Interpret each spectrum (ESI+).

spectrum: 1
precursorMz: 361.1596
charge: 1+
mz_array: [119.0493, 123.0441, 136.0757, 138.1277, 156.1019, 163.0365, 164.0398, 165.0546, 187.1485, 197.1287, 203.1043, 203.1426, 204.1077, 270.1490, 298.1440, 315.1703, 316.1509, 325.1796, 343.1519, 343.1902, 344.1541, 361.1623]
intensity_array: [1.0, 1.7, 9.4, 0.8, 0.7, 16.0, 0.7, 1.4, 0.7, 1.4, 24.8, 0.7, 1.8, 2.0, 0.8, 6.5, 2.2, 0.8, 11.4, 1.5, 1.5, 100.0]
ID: Ion formula probably C18H26NaO6+. RT 224 s.
Peaks: 361.1623 C18H26NaO6+ (precursor); 343.1519 C18H24NaO5+ loss of H2O; 203.1043 C11H16NaO2+; 165.0546 C9H9O3+; 163.0365 C7H8NaO3+; 123.0441 C7H7O2+

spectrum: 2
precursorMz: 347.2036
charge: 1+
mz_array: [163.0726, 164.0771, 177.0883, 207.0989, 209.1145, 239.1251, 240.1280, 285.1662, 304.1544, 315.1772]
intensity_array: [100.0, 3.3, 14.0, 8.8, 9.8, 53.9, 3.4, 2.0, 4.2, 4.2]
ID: Tentatively COCNc1nc(N(COC)COC)nc(N(COC)COC)n1 (C13H26N6O5, [M+H]+). Class: Triazines. RT 225 s.
Chance of each structure for C13H26N6O5 [M+H]+: 0.69 COCNc1nc(N(COC)COC)nc(N(COC)COC)n1; 0.31 none of these
Peaks: 315.1772 C12H23N6O4+ loss of CH4O; 177.0883 C7H9N6+; 163.0726 C6H7N6+

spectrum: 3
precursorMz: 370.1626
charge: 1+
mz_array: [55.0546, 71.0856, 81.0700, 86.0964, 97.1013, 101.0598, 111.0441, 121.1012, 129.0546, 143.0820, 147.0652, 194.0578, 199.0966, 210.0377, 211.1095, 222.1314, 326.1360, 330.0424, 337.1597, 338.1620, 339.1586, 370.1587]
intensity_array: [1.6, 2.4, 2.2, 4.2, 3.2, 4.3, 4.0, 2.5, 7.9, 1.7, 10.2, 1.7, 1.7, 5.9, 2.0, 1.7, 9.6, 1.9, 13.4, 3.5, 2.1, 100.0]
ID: By mass alone: 147.0652 C6H11O4+, 143.0820 C6H11N2O2+, 129.0546 C6H9O3+, 121.1012 C9H13+, 111.0441 C6H7O2+, 101.0598 C5H9O2+, 97.1013 C7H13+, 86.0964 C5H12N+, 81.0700 C6H9+, 71.0856 C5H11+, 55.0546 C4H7+. RT 224 s.

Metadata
Organism: Alternaria
Acquired on: Q Exactive
Preparation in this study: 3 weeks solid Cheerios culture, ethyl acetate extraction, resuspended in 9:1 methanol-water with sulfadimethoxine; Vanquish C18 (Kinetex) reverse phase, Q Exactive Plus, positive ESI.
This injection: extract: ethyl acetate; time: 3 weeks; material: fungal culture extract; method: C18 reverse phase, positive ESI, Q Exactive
Dataset: Chemical and Genetic Fungal Diversity
